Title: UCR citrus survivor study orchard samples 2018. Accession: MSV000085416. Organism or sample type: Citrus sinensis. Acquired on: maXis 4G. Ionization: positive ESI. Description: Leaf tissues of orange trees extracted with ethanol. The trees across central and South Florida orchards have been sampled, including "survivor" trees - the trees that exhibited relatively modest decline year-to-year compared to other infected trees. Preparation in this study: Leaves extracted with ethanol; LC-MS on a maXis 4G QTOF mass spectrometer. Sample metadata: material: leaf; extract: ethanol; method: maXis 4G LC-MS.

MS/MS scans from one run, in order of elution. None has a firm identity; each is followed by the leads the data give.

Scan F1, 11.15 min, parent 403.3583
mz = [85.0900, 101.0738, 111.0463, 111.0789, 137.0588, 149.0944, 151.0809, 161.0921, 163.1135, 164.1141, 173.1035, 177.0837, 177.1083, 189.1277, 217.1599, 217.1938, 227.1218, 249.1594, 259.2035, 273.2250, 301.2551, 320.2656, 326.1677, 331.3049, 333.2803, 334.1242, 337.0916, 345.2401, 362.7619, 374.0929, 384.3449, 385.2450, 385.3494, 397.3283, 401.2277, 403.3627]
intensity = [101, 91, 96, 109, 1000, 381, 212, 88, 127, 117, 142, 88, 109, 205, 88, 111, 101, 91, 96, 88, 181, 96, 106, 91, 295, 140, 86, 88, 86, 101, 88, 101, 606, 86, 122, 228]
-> Low-mass fragments fit 173.1035 C6H13N4O2+, 161.0921 C6H13N2O3+. No formula scored well. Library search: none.

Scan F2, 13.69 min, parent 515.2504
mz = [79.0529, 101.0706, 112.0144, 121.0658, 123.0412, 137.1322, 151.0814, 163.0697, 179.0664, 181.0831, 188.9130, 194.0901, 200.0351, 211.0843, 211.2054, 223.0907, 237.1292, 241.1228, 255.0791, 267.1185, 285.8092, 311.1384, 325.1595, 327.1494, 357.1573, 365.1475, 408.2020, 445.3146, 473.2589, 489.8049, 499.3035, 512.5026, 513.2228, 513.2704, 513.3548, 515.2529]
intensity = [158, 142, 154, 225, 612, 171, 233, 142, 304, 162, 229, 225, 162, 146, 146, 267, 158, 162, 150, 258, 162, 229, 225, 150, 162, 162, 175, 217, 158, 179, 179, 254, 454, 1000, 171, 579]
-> Low-mass fragments fit 137.1322 C10H17+, 101.0706 C4H9N2O+. No formula scored well. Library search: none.

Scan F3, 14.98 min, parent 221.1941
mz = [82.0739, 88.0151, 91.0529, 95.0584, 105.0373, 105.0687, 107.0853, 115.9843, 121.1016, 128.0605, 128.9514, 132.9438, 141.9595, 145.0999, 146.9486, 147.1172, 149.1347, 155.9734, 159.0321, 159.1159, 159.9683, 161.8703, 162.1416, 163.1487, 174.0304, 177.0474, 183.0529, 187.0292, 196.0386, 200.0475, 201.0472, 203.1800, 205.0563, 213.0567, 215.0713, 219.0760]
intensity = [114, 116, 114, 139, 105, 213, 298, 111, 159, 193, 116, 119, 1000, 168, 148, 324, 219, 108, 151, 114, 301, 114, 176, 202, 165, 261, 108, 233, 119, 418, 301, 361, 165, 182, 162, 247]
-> No formula scored well. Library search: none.
